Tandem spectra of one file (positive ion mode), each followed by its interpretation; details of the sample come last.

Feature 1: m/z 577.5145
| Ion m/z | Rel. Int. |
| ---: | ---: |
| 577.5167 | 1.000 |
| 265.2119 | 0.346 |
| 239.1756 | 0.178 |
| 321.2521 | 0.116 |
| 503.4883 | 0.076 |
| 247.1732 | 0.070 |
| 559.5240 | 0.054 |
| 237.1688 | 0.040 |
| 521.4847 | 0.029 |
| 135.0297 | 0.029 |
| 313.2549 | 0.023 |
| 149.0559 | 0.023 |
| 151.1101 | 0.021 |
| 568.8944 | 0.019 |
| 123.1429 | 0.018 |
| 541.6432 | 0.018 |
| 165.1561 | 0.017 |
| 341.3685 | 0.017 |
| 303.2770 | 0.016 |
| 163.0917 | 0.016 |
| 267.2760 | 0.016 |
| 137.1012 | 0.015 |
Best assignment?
C37H69O4+; most likely C37H70O5 as [M+H-H2O]+. No structure assigned. Likely class: Glycerolipids. This scan alone may not settle the call. Confidence 0.82. Elutes at 3404 s.
Fragment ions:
  m/z 151.1101 C10H15O+
  m/z 239.1756 C18H23+
  m/z 265.2119 C17H29O2+
  m/z 521.4847 C34H65O3+
  m/z 577.5167 C37H69O4+ precursor

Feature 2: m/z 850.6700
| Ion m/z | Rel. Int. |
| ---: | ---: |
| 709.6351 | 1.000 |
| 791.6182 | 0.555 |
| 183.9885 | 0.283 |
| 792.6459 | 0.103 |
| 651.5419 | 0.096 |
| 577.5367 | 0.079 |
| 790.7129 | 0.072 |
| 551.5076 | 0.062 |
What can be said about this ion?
Best ion formula, uncertain: C50H93NO7P+. This scan alone may not settle the call. Confidence 0.69. Elutes at 3420 s.
Fragment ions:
  m/z 577.5367 C41H69O+
  m/z 651.5419 C40H76O4P+
  m/z 791.6182 C48H88O6P+

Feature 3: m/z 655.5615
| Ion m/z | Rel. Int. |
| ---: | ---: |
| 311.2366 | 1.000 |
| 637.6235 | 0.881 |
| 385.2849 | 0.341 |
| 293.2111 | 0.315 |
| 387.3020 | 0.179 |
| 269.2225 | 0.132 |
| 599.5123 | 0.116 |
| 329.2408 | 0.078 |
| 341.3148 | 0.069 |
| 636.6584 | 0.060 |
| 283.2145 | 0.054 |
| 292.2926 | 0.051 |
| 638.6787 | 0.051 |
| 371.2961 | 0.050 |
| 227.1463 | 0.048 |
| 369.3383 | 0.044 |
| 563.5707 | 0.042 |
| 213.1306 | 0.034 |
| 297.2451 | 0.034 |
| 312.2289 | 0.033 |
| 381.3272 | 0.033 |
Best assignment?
Best ion formula, uncertain: C43H75O4+. Elutes at 3384 s.

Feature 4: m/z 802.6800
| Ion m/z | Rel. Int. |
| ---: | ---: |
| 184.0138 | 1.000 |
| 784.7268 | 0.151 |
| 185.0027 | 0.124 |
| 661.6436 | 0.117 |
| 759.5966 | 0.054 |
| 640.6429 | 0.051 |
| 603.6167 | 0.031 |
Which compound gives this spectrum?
Best ion formula, uncertain: C50H92NO6+. This scan alone may not settle the call. Confidence 0.62. Elutes at 3379 s.
Fragment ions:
  m/z 661.6436 C44H85O3+

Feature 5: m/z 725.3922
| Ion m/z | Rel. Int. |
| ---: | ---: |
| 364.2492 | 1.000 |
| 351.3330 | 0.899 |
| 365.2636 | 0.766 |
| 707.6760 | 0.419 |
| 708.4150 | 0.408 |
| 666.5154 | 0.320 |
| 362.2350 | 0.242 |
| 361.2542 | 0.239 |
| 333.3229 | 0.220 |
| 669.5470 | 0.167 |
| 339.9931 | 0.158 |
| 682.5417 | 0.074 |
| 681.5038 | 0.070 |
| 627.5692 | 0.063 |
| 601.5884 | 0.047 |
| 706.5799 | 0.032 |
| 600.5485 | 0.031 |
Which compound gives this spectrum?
No confident match or formula. Elutes at 3369 s.

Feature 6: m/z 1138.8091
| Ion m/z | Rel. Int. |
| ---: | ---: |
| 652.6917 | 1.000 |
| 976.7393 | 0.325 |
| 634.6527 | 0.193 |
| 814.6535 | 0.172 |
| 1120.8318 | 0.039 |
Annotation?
Best ion formula, uncertain: C60H116NO18+. This scan alone may not settle the call. Confidence 0.70. Elutes at 3415 s.
Fragment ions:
  m/z 634.6527 C42H84NO2+
  m/z 652.6917 C43H90NO2+
  m/z 976.7393 C57H102NO11+

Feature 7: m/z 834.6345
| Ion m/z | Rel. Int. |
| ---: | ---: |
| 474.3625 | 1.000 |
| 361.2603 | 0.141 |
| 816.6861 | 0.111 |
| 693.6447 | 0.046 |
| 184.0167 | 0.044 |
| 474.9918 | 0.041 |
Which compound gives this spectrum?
Best ion formula, uncertain: C49H89NO7P+. Likely class: Glycerophospholipids. This scan alone may not settle the call. Confidence 0.90. Elutes at 3393 s.
Fragment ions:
  m/z 184.0167 C7H7NO3P+
  m/z 474.3625 C26H53NO4P+

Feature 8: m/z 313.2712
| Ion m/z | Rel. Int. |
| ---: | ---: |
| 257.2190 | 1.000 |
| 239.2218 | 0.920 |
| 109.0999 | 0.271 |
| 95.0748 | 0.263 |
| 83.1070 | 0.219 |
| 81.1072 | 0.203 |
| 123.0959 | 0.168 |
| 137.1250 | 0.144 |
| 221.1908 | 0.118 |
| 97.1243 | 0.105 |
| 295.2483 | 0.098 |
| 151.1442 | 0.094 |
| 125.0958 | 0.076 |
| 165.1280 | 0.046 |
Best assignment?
Best ion formula, uncertain: C19H37O3+. This scan alone may not settle the call. Some main peaks are unassigned, so the spectrum may be mixed. Elutes at 3418 s.

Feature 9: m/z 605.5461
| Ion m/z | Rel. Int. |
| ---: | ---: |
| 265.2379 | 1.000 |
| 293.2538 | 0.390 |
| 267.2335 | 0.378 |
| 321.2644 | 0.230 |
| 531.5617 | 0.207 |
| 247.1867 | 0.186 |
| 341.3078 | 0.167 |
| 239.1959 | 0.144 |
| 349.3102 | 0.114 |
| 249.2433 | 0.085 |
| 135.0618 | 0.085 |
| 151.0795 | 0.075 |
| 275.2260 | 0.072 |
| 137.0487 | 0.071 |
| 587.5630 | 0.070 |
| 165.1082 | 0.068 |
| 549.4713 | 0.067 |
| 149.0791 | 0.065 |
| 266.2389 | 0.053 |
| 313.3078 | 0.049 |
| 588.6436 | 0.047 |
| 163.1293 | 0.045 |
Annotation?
Best ion formula, uncertain: C39H73O4+. This scan alone may not settle the call. Elutes at 3408 s.

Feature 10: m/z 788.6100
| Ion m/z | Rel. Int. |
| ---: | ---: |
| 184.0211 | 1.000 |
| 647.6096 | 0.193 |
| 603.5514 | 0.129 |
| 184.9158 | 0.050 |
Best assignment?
Tentatively the lipid PC 36:1 (C44H86NO8P, [M+H]+). This scan alone may not settle the call. Confidence 0.69. Elutes at 3405 s.
Fragment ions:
  m/z 184.0211 C7H6NO5+
  m/z 647.6096 C39H84O4P+

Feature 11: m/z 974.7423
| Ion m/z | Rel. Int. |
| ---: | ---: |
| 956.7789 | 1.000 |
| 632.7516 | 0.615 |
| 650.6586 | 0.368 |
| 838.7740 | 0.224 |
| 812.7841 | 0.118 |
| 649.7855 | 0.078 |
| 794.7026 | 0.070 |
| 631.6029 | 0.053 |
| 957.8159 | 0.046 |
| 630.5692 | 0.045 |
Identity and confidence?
Best ion formula, uncertain: C54H104NO13+. This scan alone may not settle the call. Elutes at 3402 s.

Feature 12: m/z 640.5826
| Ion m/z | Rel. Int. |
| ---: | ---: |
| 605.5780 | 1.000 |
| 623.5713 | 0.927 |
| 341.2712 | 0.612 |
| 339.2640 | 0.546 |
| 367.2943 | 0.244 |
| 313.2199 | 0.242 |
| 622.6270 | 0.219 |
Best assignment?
Best ion formula, uncertain: C39H78NO5+. Elutes at 3412 s.

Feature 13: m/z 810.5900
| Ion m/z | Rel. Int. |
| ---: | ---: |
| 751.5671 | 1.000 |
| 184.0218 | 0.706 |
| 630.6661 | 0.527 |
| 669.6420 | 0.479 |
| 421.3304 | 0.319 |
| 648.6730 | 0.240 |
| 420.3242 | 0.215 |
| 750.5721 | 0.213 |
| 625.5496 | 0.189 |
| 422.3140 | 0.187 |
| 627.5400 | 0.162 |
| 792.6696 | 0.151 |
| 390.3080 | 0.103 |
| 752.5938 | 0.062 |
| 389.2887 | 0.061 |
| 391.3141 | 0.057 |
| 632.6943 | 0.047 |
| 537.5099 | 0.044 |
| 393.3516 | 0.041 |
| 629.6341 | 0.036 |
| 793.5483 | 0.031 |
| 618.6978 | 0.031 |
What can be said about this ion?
Tentatively the lipid PC 38:4 (C46H84NO8P, [M+H]+). This scan alone may not settle the call. Confidence 0.53. Elutes at 3366 s.
Fragment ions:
  m/z 184.0218 C7H6NO5+
  m/z 390.3080 C21H45NO3P+
  m/z 393.3516 C29H45+
  m/z 421.3304 C26H45O4+
  m/z 750.5721 C44H81NO6P+
  m/z 751.5671 C44H80O7P+

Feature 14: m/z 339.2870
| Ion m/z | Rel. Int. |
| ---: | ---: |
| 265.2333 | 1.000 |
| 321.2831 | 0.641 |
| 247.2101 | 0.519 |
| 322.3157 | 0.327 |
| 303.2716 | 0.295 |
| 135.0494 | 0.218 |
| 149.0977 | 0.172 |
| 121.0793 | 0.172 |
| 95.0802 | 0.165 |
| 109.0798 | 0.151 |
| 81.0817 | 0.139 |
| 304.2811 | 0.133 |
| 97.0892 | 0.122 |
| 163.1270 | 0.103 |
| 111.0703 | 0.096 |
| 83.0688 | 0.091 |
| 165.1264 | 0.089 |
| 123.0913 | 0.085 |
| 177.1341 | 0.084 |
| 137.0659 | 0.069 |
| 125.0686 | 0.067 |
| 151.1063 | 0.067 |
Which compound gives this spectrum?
Ion formula C21H39O3+; adduct and structure open. This scan alone may not settle the call. Some main peaks are unassigned, so the spectrum may be mixed. Elutes at 3389 s.

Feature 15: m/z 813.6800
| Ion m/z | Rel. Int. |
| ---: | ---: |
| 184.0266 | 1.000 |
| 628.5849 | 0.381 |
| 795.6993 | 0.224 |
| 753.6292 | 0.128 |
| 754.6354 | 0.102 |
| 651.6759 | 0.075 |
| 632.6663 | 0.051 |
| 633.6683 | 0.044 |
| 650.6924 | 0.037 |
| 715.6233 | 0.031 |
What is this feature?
C47H94N2O6P+; most likely C47H93N2O6P as [M+H]+. No structure assigned. This scan alone may not settle the call. Confidence 0.74. Elutes at 3407 s.
Fragment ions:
  m/z 632.6663 C43H86NO+
  m/z 633.6683 C42H85N2O+
  m/z 651.6759 C42H87N2O2+
  m/z 753.6292 C44H86N2O5P+
  m/z 754.6354 C45H89NO5P+

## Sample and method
Organism or sample type: Homo sapiens
Mass spectrometer: LTQ Orbitrap Velos
Preparation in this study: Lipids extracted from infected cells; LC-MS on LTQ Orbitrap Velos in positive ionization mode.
Sample metadata: material: cells; time: 36 h post-infection; treatment: icSARS-CoV delta ORF6 mutant infection; strain: 2B4; dose: MOI 5; method: lipidomics, positive ionization, LTQ Orbitrap Velos
Data set: Lipidomics charactarization of SARS infected 2B4 cells positive ionization
Tags: proteomics
